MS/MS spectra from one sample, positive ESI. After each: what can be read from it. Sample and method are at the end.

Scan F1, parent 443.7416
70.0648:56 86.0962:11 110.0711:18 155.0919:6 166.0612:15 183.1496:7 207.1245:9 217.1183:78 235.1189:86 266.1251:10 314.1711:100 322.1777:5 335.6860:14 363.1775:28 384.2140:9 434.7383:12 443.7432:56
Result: Small ions: 86.0962 C5H12N+, 70.0648 C4H8N+. No formula scored well. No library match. Elutes at 1.9 min.

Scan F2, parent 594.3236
70.0647:22[C4H8N+] 86.0959:2 127.0858:8[C6H11N2O+] 133.0604:2 155.0808:71[C7H11N2O2+] 183.1486:41[C10H19N2O+] 213.0867:4 224.1396:3[C11H18N3O2+] 230.1129:33 240.1701:14[C12H22N3O2+] 252.1336:19[C12H18N3O3+] 337.2228:20 365.2179:9 594.3235:100[C27H44N7O8+ (precursor)]
Result: Tentatively CCC(C)C(NC(=O)C1CCCN1C(=O)CNC(=O)C1CCCN1)C(=O)N1CCCC1C(=O)NC(CC(N)=O)C(=O)O or a related isomer (C27H43N7O8, [M+H]+). Elutes at 3.4 min.
Chance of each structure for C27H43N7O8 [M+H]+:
CCC(C)C(NC(=O)C1CCCN1C(=O)CNC(=O)C1CCCN1)C(=O)N1CCCC1C(=O)NC(CC(N)=O)C(=O)O: 0.69
CC(C)CC(NC(=O)C1CCCN1C(=O)CNC(=O)C1CCCN1)C(=O)N1CCCC1C(=O)NC(CC(N)=O)C(=O)O (in silico): 0.04
none of these: 0.27

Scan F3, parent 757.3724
70.0645:16[C4H8N+] 98.0592:1 105.1018:2 157.0968:52[C7H13N2O2+] 185.0914:38[C8H13N2O3+] 199.1080:6[C9H15N2O3+] 227.1025:19 234.1082:3 282.1448:10 324.1540:9 340.1859:6 411.1878:17 437.2382:4 524.2719:5 670.3414:4[C29H48N7O11+] 737.4061:6 754.4012:9 757.3708:100[C32H53N8O13+ (precursor)]
Result: C32H53N8O13+; most likely C32H52N8O13 as [M+H]+. No structure assigned. Elutes at 3.4 min.

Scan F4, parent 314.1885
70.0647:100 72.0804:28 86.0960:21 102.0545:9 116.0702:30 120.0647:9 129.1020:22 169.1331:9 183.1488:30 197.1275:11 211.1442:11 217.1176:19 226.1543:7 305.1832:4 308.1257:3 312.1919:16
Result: Small ions: 120.0647 C4H10NO3+, 116.0702 C5H10NO2+, 102.0545 C4H8NO2+, 86.0960 C5H12N+, 72.0804 C4H10N+, 70.0647 C4H8N+. Candidate ion formulas, none certain: C15H28N3O2S+ (score 0.12, explains 77%). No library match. Elutes at 3.4 min.

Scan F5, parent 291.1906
70.0647:46[C4H8N+] 84.0807:23[C5H10N+] 86.0593:38[C4H8NO+] 110.0581:13[C6H8NO+] 114.0547:41[C5H8NO2+] 116.0703:59[C5H10NO2+] 123.0659:57[C4H11O4+] 130.0488:18[C5H8NO3+] 131.0810:100[C5H11N2O2+] 149.0916:31[C5H13N2O3+] 230.1153:50 245.1022:40 247.1187:11 257.1028:33 261.0981:97 273.1809:37[C13H25N2O4+] 275.1131:59 289.2113:19
Result: C13H27N2O5+; most likely C13H26N2O5 as [M+H]+. No structure assigned. Class: Carboxylic acids and derivatives. Elutes at 3.7 min.

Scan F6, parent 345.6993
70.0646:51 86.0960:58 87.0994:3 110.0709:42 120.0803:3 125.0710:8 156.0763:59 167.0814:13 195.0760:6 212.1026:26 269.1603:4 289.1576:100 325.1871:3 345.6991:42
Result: Small ions: 86.0960 C5H12N+, 70.0646 C4H8N+. No formula scored well. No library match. Elutes at 3.7 min.

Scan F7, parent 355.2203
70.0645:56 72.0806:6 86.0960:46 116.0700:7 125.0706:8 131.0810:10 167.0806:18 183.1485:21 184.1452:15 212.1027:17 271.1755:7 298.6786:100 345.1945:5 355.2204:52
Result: Small ions: 116.0700 C5H10NO2+, 86.0960 C5H12N+, 72.0806 C4H10N+, 70.0645 C4H8N+. No formula scored well. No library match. Elutes at 3.7 min.

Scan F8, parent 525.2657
70.0649:37[C4H8N+] 86.0960:12[C5H12N+] 115.0870:3 130.0500:8[C5H8NO3+] 147.0759:24[C5H11N2O3+] 211.1443:8[C11H19N2O2+] 217.1177:20 244.1290:100[C10H18N3O4+] 314.1717:24 316.1829:3 379.1994:3
Result: C23H37N6O8+; most likely C23H36N6O8 as [M+H]+. No structure assigned. Elutes at 3.7 min.
Chance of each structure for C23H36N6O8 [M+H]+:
CC(C)CC(NC(=O)CNC(=O)C1CCC(=O)N1)C(=O)N1CCCC1C(=O)NC(CCC(N)=O)C(=O)O (in silico): 0.09
CCC(C)C(NC(=O)CNC(=O)C1CCC(=O)N1)C(=O)N1CCCC1C(=O)NC(CCC(N)=O)C(=O)O (in silico): 0.04
none of these: 0.87

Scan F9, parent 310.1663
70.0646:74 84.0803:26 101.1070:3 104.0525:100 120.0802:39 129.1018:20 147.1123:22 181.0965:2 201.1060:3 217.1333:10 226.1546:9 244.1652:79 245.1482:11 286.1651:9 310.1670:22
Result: Small ions: 84.0803 C5H10N+, 70.0646 C4H8N+. No formula scored well. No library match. Elutes at 3.8 min.

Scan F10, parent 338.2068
70.0650:33[C4H8N+] 72.0806:11[C4H10N+] 84.0800:8[C5H10N+] 98.0964:40[C6H12N+] 100.0758:6[C5H10NO+] 110.0707:11[C5H8N3+] 120.0807:21[C8H10N+] 128.0705:55[C6H10NO2+] 143.1174:6[C7H15N2O+] 167.1548:46[C10H19N2+] 185.0926:8[C8H13N2O3+] 195.1494:36[C11H19N2O+] 205.1181:6[C8H17N2O4+] 223.1444:100[C12H19N2O2+] 241.1554:17[C12H21N2O3+] 245.1301:5[C14H17N2O2+] 338.2080:55[C17H28N3O4+ (precursor)]
Result: Ion formula probably C17H28N3O4+. Elutes at 4.0 min.

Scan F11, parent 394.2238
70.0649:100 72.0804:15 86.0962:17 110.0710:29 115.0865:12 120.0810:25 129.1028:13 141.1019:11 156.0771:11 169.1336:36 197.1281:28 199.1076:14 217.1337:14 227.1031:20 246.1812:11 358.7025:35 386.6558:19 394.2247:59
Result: Small ions: 120.0810 C8H10N+, 115.0865 C5H11N2O+, 86.0962 C5H12N+, 72.0804 C4H10N+, 70.0649 C4H8N+. No formula scored well. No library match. Elutes at 4.0 min.

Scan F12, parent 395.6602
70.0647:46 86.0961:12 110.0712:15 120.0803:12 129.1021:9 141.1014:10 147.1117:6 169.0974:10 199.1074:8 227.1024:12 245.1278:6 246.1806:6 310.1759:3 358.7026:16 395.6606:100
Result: Small ions: 86.0961 C5H12N+, 70.0647 C4H8N+. No formula scored well. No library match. Elutes at 4.1 min.

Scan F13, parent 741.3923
70.0647:31[C4H8N+] 155.0812:48[C7H11N2O2+] 169.1333:16[C9H17N2O+] 183.1489:33[C10H19N2O+] 217.1328:25[C13H17N2O+] 230.1130:90 245.1284:15 252.1344:24[C12H18N3O3+] 284.1240:100 302.1501:17 337.2232:64 365.2182:33 369.2136:24 383.1919:43 397.2084:42 468.2812:18 484.2921:33 496.2763:17
Result: Tentatively CCC(C)C(NC(=O)C1CCCN1C(=O)CNC(=O)C1CCCN1C(=O)C(N)Cc1ccccc1)C(=O)N1CCCC1C(=O)NC(CC(N)=O)C(=O)O or a related isomer (C36H52N8O9, [M+H]+). Elutes at 4.1 min.
Chance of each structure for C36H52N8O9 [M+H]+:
CCC(C)C(NC(=O)C1CCCN1C(=O)CNC(=O)C1CCCN1C(=O)C(N)Cc1ccccc1)C(=O)N1CCCC1C(=O)NC(CC(N)=O)C(=O)O: 0.18
none of these: 0.82

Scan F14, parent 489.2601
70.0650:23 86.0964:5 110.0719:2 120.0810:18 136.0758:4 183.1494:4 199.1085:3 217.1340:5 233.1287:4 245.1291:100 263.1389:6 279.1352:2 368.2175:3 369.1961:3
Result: Small ions: 120.0810 C8H10N+, 70.0650 C4H8N+. No formula scored well. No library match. Elutes at 4.2 min.

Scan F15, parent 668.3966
70.0646:19[C4H8N+] 86.0961:13[C5H12N+] 98.0596:5[C5H8NO+] 126.0543:8[C6H8NO2+] 147.0760:6[C5H11N2O3+] 155.0812:4[C7H11N2O2+] 156.0763:10[C6H10N3O2+] 183.1486:24[C10H19N2O+] 195.1124:6[C10H15N2O2+] 211.1438:22[C11H19N2O2+] 248.1235:20 308.1961:14[C16H26N3O3+] 312.1918:7 409.2444:6 440.2500:3[C20H34N5O6+] 458.2613:11 555.3130:20 668.3973:100[C31H54N7O9+ (precursor)]
Result: Tentatively CCC(C)C(N)C(=O)N1CCCC1C(=O)N1CCCC1C(=O)NC(CC(C)C)C(=O)NC(C(=O)NC(CCC(N)=O)C(=O)O)C(C)O or a related isomer (C31H53N7O9, [M+H]+). Elutes at 4.2 min.
Chance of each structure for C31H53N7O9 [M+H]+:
CCC(C)C(N)C(=O)N1CCCC1C(=O)N1CCCC1C(=O)NC(CC(C)C)C(=O)NC(C(=O)NC(CCC(N)=O)C(=O)O)C(C)O: 0.24
none of these: 0.76

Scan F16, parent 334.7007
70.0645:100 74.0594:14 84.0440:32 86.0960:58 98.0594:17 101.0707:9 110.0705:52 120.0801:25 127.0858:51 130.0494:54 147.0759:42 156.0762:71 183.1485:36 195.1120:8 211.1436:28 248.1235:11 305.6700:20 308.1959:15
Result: Small ions: 101.0707 C4H9N2O+, 86.0960 C5H12N+, 74.0594 C3H8NO+, 70.0645 C4H8N+. No formula scored well. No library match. Elutes at 4.3 min.

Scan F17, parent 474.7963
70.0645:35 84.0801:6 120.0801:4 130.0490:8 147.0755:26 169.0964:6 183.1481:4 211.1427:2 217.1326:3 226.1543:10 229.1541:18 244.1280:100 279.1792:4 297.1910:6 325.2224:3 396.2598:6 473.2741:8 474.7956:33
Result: Small ions: 84.0801 C5H10N+, 70.0645 C4H8N+. No formula scored well. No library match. Elutes at 4.3 min.

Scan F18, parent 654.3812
70.0646:19[C4H8N+] 86.0960:11[C5H12N+] 167.0811:3[C8H11N2O2+] 183.1488:47[C10H19N2O+] 195.0761:6[C9H11N2O3+] 212.1026:47[C9H14N3O3+] 213.1053:4 229.1540:10[C11H21N2O3+] 233.1493:5 292.1297:3 309.1559:9 312.1921:3 325.1870:13 330.2021:19 394.2446:3 422.2402:4 652.4025:3 654.3814:100[C30H52N7O9+ (precursor)]
Result: Tentatively CCC(C)C(NC(=O)C(N)CC(N)=O)C(=O)N1CCCC1C(=O)N1CCCC1C(=O)NC(CC(C)C)C(=O)NC(C(=O)O)C(C)O or a related isomer (C30H51N7O9, [M+H]+). Elutes at 4.3 min.

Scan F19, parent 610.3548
70.0649:24[C4H8N+] 86.0965:10[C5H12N+] 167.0816:5[C8H11N2O2+] 183.1492:37[C10H19N2O+] 195.0763:8[C9H11N2O3+] 212.1030:39[C9H14N3O3+] 213.1067:4 229.1552:4[C11H21N2O3+] 264.1349:4 286.1767:30 308.1620:7 325.1876:11 366.1662:4[C17H24N3O6+] 377.2186:2 400.2189:3 422.2415:2 553.3366:3[C26H45N6O7+] 610.3570:100[C28H48N7O8+ (precursor)]
Result: Tentatively CCC(C)C(N)C(=O)N1CCCC1C(=O)NC(CC(N)=O)C(=O)N1CCCC1C(=O)NC(C(=O)NCC(=O)O)C(C)CC or a related isomer (C28H47N7O8, [M+H]+). Elutes at 4.4 min.

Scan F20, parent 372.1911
70.0649:39[C4H8N+] 84.0806:5[C5H10N+] 100.0758:6[C5H10NO+] 105.0693:6[C8H9+] 120.0802:18[C8H10N+] 128.0703:54[C6H10NO2+] 132.0805:100[C9H10N+] 133.0838:8 155.0814:9[C7H11N2O2+] 201.1386:26[C13H17N2+] 213.0862:7[C9H13N2O4+] 229.1329:19[C14H17N2O+] 245.1280:3 257.1282:53[C15H17N2O2+] 275.1384:16[C15H19N2O3+] 370.2065:3 372.1919:43[C20H26N3O4+ (precursor)]
Result: C20H26N3O4+; most likely C20H25N3O4 as [M+H]+. No structure assigned. Class: Carboxylic acids and derivatives. Elutes at 4.4 min.

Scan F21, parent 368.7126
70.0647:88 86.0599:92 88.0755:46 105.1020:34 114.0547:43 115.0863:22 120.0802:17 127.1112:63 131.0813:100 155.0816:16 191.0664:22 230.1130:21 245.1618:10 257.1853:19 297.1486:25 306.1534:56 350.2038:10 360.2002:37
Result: Small ions: 115.0863 C5H11N2O+, 105.1020 C4H13N2O+, 88.0755 C4H10NO+, 86.0599 C4H8NO+, 70.0647 C4H8N+. No formula scored well. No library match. Elutes at 4.4 min.

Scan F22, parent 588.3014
70.0646:47[C4H8N+] 120.0804:9[C8H10N+] 166.0859:10[C9H12NO2+] 169.1331:63[C9H17N2O+] 181.0967:12[C9H13N2O2+] 183.1491:10[C10H19N2O+] 197.1280:28[C10H17N2O2+] 199.1074:12[C9H15N2O3+] 209.0919:8[C10H13N2O3+] 211.1436:6[C11H19N2O2+] 217.1331:8[C13H17N2O+] 227.1022:9[C10H15N2O4+] 229.1177:6[C10H17N2O4+] 235.1551:6 263.1400:39 326.1707:16 344.1815:13 588.3020:100[C29H42N5O8+ (precursor)]
Result: Tentatively CC(C)C(NC(=O)C1CCCN1)C(=O)NC(CCC(=O)O)C(=O)N1CCCC1C(=O)NC(Cc1ccccc1)C(=O)O or a related isomer (C29H41N5O8, [M+H]+). Elutes at 4.5 min.
Chance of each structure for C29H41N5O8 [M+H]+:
CC(C)C(NC(=O)C1CCCN1)C(=O)NC(CCC(=O)O)C(=O)N1CCCC1C(=O)NC(Cc1ccccc1)C(=O)O: 0.51
none of these: 0.49

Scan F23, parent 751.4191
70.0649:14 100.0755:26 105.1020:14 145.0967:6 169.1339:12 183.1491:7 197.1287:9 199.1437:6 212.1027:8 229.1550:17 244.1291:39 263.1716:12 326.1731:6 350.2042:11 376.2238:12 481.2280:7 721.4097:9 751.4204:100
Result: Mass differences fit CH2O to 721.4097. Small ions: 105.1020 C4H13N2O+, 70.0649 C4H8N+. No formula scored well. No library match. Elutes at 4.6 min.

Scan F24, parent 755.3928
70.0646:20[C4H8N+] 86.0958:19[C5H12N+] 147.0762:8[C5H11N2O3+] 167.0808:10[C8H11N2O2+] 169.1329:9[C9H17N2O+] 173.1276:11[C8H17N2O2+] 184.1075:14[C8H14N3O2+] 201.1225:17[C9H17N2O3+] 212.1022:59[C9H14N3O3+] 229.1540:100[C11H21N2O3+] 230.1569:12 244.1284:72 309.1469:8 343.1970:8 440.2491:43 741.3911:8 753.4478:34 755.3913:83[C33H55N8O12+ (precursor)]
Result: C33H55N8O12+; most likely C33H54N8O12 as [M+H]+. No structure assigned. A better scan would help confirm this. Elutes at 4.8 min.

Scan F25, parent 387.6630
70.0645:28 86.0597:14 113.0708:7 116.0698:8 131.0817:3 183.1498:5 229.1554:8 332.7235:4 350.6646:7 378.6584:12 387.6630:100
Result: Small ions: 116.0698 C5H10NO2+, 113.0708 C5H9N2O+, 86.0597 C4H8NO+, 70.0645 C4H8N+. No formula scored well. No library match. Elutes at 4.8 min.

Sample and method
Species: Burkholderia multivorans
Mass spectrometer: impact II
This injection: strain: CF1; medium: LB; time: 48 h; extract: solid-phase extraction
Data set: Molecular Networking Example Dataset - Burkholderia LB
